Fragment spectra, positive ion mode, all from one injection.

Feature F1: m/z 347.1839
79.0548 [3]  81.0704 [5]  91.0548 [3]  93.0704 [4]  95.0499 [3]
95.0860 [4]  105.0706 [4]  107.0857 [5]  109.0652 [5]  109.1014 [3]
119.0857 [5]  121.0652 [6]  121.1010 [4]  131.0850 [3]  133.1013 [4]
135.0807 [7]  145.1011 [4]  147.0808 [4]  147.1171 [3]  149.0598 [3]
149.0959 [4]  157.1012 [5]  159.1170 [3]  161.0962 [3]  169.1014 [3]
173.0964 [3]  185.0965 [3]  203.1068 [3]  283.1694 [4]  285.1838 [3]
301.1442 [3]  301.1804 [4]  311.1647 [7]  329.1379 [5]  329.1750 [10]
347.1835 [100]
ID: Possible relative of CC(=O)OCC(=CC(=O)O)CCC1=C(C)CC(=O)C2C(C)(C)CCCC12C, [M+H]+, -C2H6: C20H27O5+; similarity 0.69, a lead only. Formula candidates: C15H28ClN4O3+ (score 0.13, explains 86%). Precursor loses H2O to 329.1750, 2 H2O to 311.1647, CH2O2 + H2O to 283.1694. Low-mass fragments fit 169.1014 C13H13+, 159.1170 C12H15+, 157.1012 C12H13+, 149.0959 C10H13O+, 147.1171 C11H15+, 121.0652 C8H9O+, 119.0857 C9H11+, 109.1014 C8H13+, 109.0652 C7H9O+, 107.0857 C8H11+, 95.0860 C7H11+, 93.0704 C7H9+, 91.0548 C7H7+, 81.0704 C6H9+, 79.0548 C6H7+. Often a marker: 91.0548 (benzyl or tropylium); isomers are possible. RT 7.1 min.

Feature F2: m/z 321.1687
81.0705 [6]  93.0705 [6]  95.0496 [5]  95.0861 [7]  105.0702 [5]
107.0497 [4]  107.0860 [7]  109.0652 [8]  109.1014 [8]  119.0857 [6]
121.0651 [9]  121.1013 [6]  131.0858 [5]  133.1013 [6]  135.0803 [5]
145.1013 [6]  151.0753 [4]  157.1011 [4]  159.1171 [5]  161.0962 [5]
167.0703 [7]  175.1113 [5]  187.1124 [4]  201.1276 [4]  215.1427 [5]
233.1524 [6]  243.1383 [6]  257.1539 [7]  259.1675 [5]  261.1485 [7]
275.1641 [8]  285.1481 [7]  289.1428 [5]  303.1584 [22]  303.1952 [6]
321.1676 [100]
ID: Precursor loses H2O to 303.1584, CH2O2 to 275.1641, C2H4O2 to 261.1485, CH2O2 + H2O to 257.1539. Low-mass fragments fit 159.1171 C12H15+, 157.1011 C12H13+, 131.0858 C10H11+, 121.0651 C8H9O+, 119.0857 C9H11+, 109.1014 C8H13+, 109.0652 C7H9O+, 107.0860 C8H11+, 107.0497 C7H7O+, 105.0702 C8H9+, 95.0861 C7H11+, 95.0496 C6H7O+, 93.0705 C7H9+. RT 7.0 min.

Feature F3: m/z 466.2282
81.0704 [3]  87.0446 [69][C4H7O2+]  93.0702 [3]  95.0498 [4]  105.0550 [10][C4H9O3+]
107.0859 [4][C8H11+]  109.1014 [3]  121.0647 [3]  121.1014 [5]  145.1014 [3]
155.0703 [100][C8H11O3+]  173.0810 [28][C8H13O4+]  191.0913 [18][C8H15O5+]  241.1053 [8]  259.1174 [40][C12H19O6+]
277.1277 [16]  345.1542 [9][C16H25O8+ loss of C4H11NO3]  363.1646 [4][C16H27O9+ loss of C4H9NO2]  385.2003 [3]  413.1941 [3]
431.2077 [4]
ID: Likely CC(O)CC(=O)OC(C)CC(=O)OC(C)CC(=O)OC(C)CC(=O)OC(C)CC(=O)O (C20H32O11, [M+NH4]+). Class: Carboxylic acids and derivatives. RT 7.1 min.
Candidates for C20H32O11 [M+NH4]+, with the chance of each: CC(O)CC(=O)OC(C)CC(=O)OC(C)CC(=O)OC(C)CC(=O)OC(C)CC(=O)O, p=0.72; not listed, p=0.28

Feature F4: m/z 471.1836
81.0704 [1]  91.0546 [2][C7H7+]  93.0701 [1]  105.0704 [1]  107.0857 [2][C8H11+]
109.0652 [1]  117.0700 [1]  121.1012 [2]  123.0805 [2]  133.1010 [2]
135.0805 [1]  145.1011 [2]  173.0952 [1]  173.1332 [1]  195.0629 [28][C8H12NaO4+]
213.0734 [15][C8H14NaO5+]  281.0994 [39][C12H18NaO6+ loss of C8H14O5]  299.1100 [26][C12H20NaO7+ loss of C8H12O4]  367.1360 [21][C16H24NaO8+ loss of C4H8O3]  385.1469 [16][C16H26NaO9+ loss of C4H6O2]
471.1829 [100][C20H32NaO11+ (precursor)]
ID: Likely CC(O)CC(=O)OC(C)CC(=O)OC(C)CC(=O)OC(C)CC(=O)OC(C)CC(=O)O (C20H32O11, [M+Na]+). Class: Carboxylic acids and derivatives. RT 7.1 min.
Candidates for C20H32O11 [M+Na]+, with the chance of each: CC(O)CC(=O)OC(C)CC(=O)OC(C)CC(=O)OC(C)CC(=O)OC(C)CC(=O)O, p=0.77; not listed, p=0.23

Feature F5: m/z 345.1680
79.0546 [3][C6H7+]  81.0705 [5][C6H9+]  83.0493 [3][C5H7O+]  91.0548 [4][C7H7+]  93.0705 [5][C7H9+]
95.0496 [4][C6H7O+]  95.0862 [5][C7H11+]  105.0701 [4][C8H9+]  107.0856 [5][C8H11+]  109.0653 [5][C7H9O+]
109.1013 [4][C8H13+]  117.0699 [3][C9H9+]  119.0858 [6][C9H11+]  121.0649 [4][C8H9O+]  121.1014 [4]
123.0804 [3]  131.0854 [4][C10H11+]  133.1012 [3]  135.0806 [6]  145.1012 [4]
147.0804 [4][C10H11O+ loss of C8H15NaO4]  149.0598 [3][C9H9O2+ loss of C9H17NaO3]  149.0961 [3][C10H13O+ loss of C8H13NaO4]  157.1012 [4][C12H13+ loss of C6H13NaO5]  159.1170 [3][C12H15+ loss of C6H11NaO5]
161.0957 [3][C11H13O+ loss of C7H13NaO4]  173.0960 [3][C12H13O+ loss of C6H13NaO4]  215.1065 [3][C14H15O2+ loss of C4H11NaO3]  271.1680 [3][C16H24NaO2+ loss of C2H2O3]  285.1481 [5][C18H21O3+ loss of H5NaO2]
299.1634 [6]  309.1486 [3]  327.1211 [3]  327.1586 [13]  327.1958 [3]
345.1674 [100][C18H26NaO5+ (precursor)]
ID: Best ion formula, uncertain: C18H26NaO5+. This ion alone may not settle the call. RT 6.8 min.

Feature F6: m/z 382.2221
101.0601 [19][C5H9O2+]  119.0858 [13][C9H11+]  137.0961 [13][C9H13O+]  149.0598 [35][C9H9O2+]  163.0754 [11][C10H11O2+]
163.1120 [14][C11H15O+]  181.1223 [46][C11H17O2+]  182.0495 [56]  191.0703 [27][C11H11O3+ loss of C9H21NO3]  194.0494 [25]
203.1065 [20][C13H15O2+ loss of C7H17NO4]  209.0803 [12][C11H13O4+ loss of C9H19NO2]  221.1169 [26][C13H17O3+ loss of C7H15NO3]  223.1483 [12][C17H19+ loss of C3H13NO6]  227.1069 [23]
229.0861 [12]  245.1173 [13]  250.1120 [100]  255.1014 [14]  263.1277 [11][C15H19O4+ loss of C5H13NO2]
265.1587 [24][C19H21O+ loss of CH11NO5]  267.1743 [13][C19H23O+ loss of CH9NO5]  269.1537 [13][C18H21O2+ loss of C2H11NO4]  271.1330 [10][C17H19O3+ loss of C3H13NO3]  273.1122 [54]
281.1384 [31][C15H21O5+ loss of C5H11NO]  283.1692 [20][C19H23O2+ loss of CH9NO4]  287.1636 [12]  291.1223 [16]  293.1533 [43][C20H21O2+ loss of H11NO4]
301.1795 [11][C19H25O3+ loss of CH7NO3]  309.1330 [18][C16H21O6+ loss of C4H11N]  311.1639 [89][C20H23O3+ loss of H9NO3]  329.1747 [44][C20H25O4+ loss of 2 H2O + NH3]  347.1851 [72][C20H27O5+ loss of H2O + NH3]
365.1963 [52][C20H29O6+ loss of NH3]
ID: Likely formula C20H28O6 ([M+NH4]+, ion C20H32NO6+). RT 7.2 min.

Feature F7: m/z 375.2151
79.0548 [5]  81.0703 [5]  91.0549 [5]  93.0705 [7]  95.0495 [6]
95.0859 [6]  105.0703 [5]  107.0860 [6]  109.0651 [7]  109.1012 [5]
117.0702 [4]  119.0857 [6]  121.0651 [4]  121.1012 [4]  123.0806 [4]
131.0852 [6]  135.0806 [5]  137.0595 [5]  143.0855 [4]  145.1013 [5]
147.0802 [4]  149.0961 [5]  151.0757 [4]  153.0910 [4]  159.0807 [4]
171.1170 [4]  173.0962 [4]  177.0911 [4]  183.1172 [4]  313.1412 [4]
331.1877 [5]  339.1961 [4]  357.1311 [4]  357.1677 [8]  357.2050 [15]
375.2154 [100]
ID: Precursor loses H2O to 357.2050. Low-mass fragments fit 171.1170 C13H15+, 151.0757 C9H11O2+, 149.0961 C10H13O+, 147.0802 C10H11O+, 143.0855 C11H11+, 121.0651 C8H9O+, 119.0857 C9H11+, 117.0702 C9H9+, 109.1012 C8H13+, 109.0651 C7H9O+, 107.0860 C8H11+, 105.0703 C8H9+, 95.0859 C7H11+, 95.0495 C6H7O+, 81.0703 C6H9+, 79.0548 C6H7+. RT 7.0 min.

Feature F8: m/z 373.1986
79.0544 [2][C6H7+]  81.0701 [3][C6H9+]  83.0496 [2][C5H7O+]  91.0544 [2][C7H7+]  93.0700 [2][C7H9+]
95.0492 [3][C6H7O+]  95.0856 [2][C7H11+]  105.0698 [2][C8H9+]  107.0489 [2][C7H7O+]  107.0853 [2][C8H11+]
109.0651 [4][C7H9O+]  109.1011 [2][C8H13+]  111.0805 [2][C7H11O+]  117.0693 [2][C9H9+]  119.0858 [3][C9H11+]
121.0644 [2][C8H9O+]  121.1008 [2]  123.0800 [2]  131.0849 [3][C10H11+]  133.0640 [3][C9H9O+]
133.1006 [2]  135.0807 [3]  143.0849 [2][C11H11+]  145.1005 [2]  147.0796 [2]
149.0953 [3]  151.0742 [2][C7H12NaO2+]  157.1003 [2]  159.0798 [2][C11H11O+]  161.0959 [2][C11H13O+]
187.1116 [2][C13H15O+ loss of C7H15NaO4]  315.1566 [18][C17H24NaO4+ loss of C3H6O]  329.1728 [4][C18H26NaO4+ loss of C2H4O]  355.1478 [8]  355.1878 [5][C20H28NaO4+ loss of H2O]
373.1972 [100][C20H30NaO5+ (precursor)]
ID: Best ion formula, uncertain: C20H30NaO5+. RT 7.2 min.

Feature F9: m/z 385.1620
173.0573 [18][C9H10NaO2+]  274.1176 [13][C14H19NaO4+•]  302.1124 [56][C15H19NaO5+•]  385.1617 [100][C20H26NaO6+ (precursor)]
ID: Best ion formula, uncertain: C20H26NaO6+. RT 7.0 min.

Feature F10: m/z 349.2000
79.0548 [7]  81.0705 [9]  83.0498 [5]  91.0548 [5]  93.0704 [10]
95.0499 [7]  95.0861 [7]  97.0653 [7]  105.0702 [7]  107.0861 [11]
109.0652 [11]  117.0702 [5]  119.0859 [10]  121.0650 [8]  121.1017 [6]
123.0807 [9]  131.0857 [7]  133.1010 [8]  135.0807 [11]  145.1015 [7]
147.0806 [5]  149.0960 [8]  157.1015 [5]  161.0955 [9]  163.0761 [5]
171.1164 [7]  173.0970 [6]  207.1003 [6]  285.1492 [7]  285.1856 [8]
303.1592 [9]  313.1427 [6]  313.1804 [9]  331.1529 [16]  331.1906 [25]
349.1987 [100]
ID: Precursor loses H2O to 331.1906, 2 H2O to 313.1804, C2H6O to 303.1592, CH2O2 + H2O to 285.1856. Low-mass fragments fit 157.1015 C12H13+, 149.0960 C10H13O+, 131.0857 C10H11+, 121.0650 C8H9O+, 119.0859 C9H11+, 117.0702 C9H9+, 109.0652 C7H9O+, 107.0861 C8H11+, 105.0702 C8H9+, 97.0653 C6H9O+, 95.0861 C7H11+, 93.0704 C7H9+, 91.0548 C7H7+, 79.0548 C6H7+. Often a marker: 91.0548 (benzyl or tropylium); isomers are possible. RT 7.0 min.

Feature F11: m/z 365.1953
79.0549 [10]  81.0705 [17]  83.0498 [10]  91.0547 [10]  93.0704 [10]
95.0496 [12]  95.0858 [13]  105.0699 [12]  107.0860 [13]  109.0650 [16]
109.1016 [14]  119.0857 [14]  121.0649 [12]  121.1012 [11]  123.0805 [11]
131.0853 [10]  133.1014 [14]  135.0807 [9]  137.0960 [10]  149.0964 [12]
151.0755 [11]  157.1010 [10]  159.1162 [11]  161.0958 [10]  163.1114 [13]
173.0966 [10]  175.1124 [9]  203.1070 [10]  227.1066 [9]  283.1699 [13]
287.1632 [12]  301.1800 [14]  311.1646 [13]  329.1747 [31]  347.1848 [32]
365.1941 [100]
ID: Precursor loses H2O to 347.1848, 2 H2O to 329.1747, 3 H2O to 311.1646, CH2O2 + H2O to 301.1800. Low-mass fragments fit 151.0755 C9H11O2+, 149.0964 C10H13O+, 137.0960 C9H13O+, 131.0853 C10H11+, 121.0649 C8H9O+, 119.0857 C9H11+, 109.1016 C8H13+, 109.0650 C7H9O+, 107.0860 C8H11+, 105.0699 C8H9+, 95.0858 C7H11+, 95.0496 C6H7O+, 93.0704 C7H9+, 91.0547 C7H7+. Often a marker: 91.0547 (benzyl or tropylium); isomers are possible. RT 6.9 min.

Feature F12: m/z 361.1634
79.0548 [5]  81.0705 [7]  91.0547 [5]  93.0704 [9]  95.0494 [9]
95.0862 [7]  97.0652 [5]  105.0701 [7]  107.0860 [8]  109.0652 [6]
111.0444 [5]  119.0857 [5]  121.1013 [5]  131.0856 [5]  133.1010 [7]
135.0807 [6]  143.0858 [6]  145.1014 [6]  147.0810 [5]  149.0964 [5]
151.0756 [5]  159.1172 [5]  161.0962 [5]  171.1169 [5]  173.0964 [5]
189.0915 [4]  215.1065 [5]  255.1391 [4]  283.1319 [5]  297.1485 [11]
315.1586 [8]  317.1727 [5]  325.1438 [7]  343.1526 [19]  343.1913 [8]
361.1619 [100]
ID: Precursor loses H2O to 343.1526, 2 H2O to 325.1438, CH2O2 to 315.1586, CH2O2 + H2O to 297.1485. Low-mass fragments fit 171.1169 C13H15+, 159.1172 C12H15+, 151.0756 C9H11O2+, 149.0964 C10H13O+, 143.0858 C11H11+, 131.0856 C10H11+, 119.0857 C9H11+, 111.0444 C6H7O2+, 109.0652 C7H9O+, 107.0860 C8H11+, 105.0701 C8H9+, 97.0652 C6H9O+, 95.0862 C7H11+, 95.0494 C6H7O+, 93.0704 C7H9+, 91.0547 C7H7+, 79.0548 C6H7+. Often a marker: 91.0547 (benzyl or tropylium); isomers are possible. RT 6.9 min.

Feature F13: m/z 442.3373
79.0547 [4][C6H7+]  81.0704 [7][C6H9+]  91.0547 [5][C7H7+]  93.0703 [7][C7H9+]  95.0497 [5][C6H7O+]
97.0651 [7][C6H9O+]  99.0807 [8][C6H11O+]  101.0967 [5][C6H13O+]  105.0702 [5][C8H9+]  107.0860 [7][C8H11+]
109.0652 [7][C7H9O+]  109.1013 [6][C8H13+]  111.0806 [6][C7H11O+]  115.0755 [16][C6H11O2+]  117.0701 [5][C9H9+]
117.0913 [100][C6H13O2+]  119.0859 [6][C9H11+]  121.1016 [4]  123.0806 [5]  125.0595 [4][C7H9O2+]
133.0648 [4][C9H9O+]  135.0804 [5]  135.1171 [6][C10H15+]  137.0965 [7][C9H13O+]  145.1014 [6]
151.0758 [5][C9H11O2+]  159.0808 [5][C11H11O+]  163.1118 [4][C11H15O+]  173.0966 [5][C12H13O+]  175.1331 [39][C9H19O3+]
233.1756 [15][C12H25O4+]  251.1838 [5]  389.1954 [10]  398.2308 [13]  407.2063 [7]
425.3112 [16][C21H45O8+ loss of NH3]
ID: Tentatively PPG (7), CC(O)COC(C)COC(C)COC(C)COC(C)COC(C)COC(C)CO (C21H44O8, [M+NH4]+). Class: Organooxygen compounds. RT 7.1 min.
Candidates for C21H44O8 [M+NH4]+, with the chance of each: PPG (7), CC(O)COC(C)COC(C)COC(C)COC(C)COC(C)COC(C)CO, p=0.68; CC(O)COCC(C)OCC(C)OCC(C)OCC(C)OCC(C)OCC(C)O, p=0.04; not listed, p=0.28

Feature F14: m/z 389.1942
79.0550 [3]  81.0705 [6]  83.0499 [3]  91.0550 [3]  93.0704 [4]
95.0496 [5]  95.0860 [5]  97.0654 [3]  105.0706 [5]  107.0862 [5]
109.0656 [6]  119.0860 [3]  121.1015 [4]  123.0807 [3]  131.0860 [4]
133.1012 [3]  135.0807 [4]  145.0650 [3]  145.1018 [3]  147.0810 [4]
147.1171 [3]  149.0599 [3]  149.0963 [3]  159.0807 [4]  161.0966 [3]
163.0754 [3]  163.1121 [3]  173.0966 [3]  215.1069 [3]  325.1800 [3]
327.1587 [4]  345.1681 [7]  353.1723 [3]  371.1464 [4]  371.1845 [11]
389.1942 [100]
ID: Precursor loses H2O to 371.1845, CH2O2 + H2O to 325.1800. Low-mass fragments fit 163.1121 C11H15O+, 149.0963 C10H13O+, 147.1171 C11H15+, 131.0860 C10H11+, 119.0860 C9H11+, 107.0862 C8H11+, 97.0654 C6H9O+, 95.0860 C7H11+, 95.0496 C6H7O+, 93.0704 C7H9+, 81.0705 C6H9+. RT 6.8 min.

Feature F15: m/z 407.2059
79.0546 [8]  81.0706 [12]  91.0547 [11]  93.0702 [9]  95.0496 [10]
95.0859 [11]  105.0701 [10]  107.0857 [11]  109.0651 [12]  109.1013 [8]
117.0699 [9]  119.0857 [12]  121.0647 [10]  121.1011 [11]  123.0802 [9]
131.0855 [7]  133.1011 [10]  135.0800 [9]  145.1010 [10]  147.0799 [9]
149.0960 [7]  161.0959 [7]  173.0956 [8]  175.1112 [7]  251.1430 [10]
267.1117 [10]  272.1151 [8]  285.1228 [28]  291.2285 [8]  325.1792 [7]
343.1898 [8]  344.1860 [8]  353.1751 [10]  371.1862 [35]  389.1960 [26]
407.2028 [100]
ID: Precursor loses H2O to 389.1960, 2 H2O to 371.1862, 3 H2O to 353.1751, CH2O2 + H2O to 343.1898. Low-mass fragments fit 161.0959 C11H13O+, 149.0960 C10H13O+, 131.0855 C10H11+, 121.0647 C8H9O+, 119.0857 C9H11+, 117.0699 C9H9+, 109.1013 C8H13+, 109.0651 C7H9O+, 107.0857 C8H11+, 105.0701 C8H9+, 95.0859 C7H11+, 95.0496 C6H7O+, 93.0702 C7H9+, 91.0547 C7H7+, 79.0546 C6H7+. Often a marker: 91.0547 (benzyl or tropylium); isomers are possible. RT 6.8 min.

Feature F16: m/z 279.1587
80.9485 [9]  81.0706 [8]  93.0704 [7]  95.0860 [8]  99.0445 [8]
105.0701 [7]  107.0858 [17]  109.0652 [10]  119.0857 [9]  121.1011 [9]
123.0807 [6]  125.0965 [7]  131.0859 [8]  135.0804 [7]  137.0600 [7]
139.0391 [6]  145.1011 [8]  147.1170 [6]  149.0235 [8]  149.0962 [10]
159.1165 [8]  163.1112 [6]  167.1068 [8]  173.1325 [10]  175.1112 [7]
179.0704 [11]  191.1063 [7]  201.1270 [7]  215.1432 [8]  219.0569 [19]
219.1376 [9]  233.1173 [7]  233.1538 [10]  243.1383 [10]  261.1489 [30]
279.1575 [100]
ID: Precursor loses H2O to 261.1489, 2 H2O to 243.1383, CH2O2 to 233.1538, C2H4O2 to 219.1376. Low-mass fragments fit 173.1325 C13H17+, 149.0962 C10H13O+, 147.1170 C11H15+, 139.0391 C7H7O3+, 137.0600 C8H9O2+, 131.0859 C10H11+, 125.0965 C8H13O+, 119.0857 C9H11+, 109.0652 C7H9O+, 107.0858 C8H11+, 105.0701 C8H9+, 99.0445 C5H7O2+, 95.0860 C7H11+, 93.0704 C7H9+. RT 6.9 min.

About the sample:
Source given for the study: environmental samples
Instrument: Q Exactive
Extract: PPL solid-phase extraction
Material: seawater dissolved organic matter
Project: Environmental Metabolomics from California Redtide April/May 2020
Tags: DOM, Environmental Metabolomics, Red Tide, Bloom
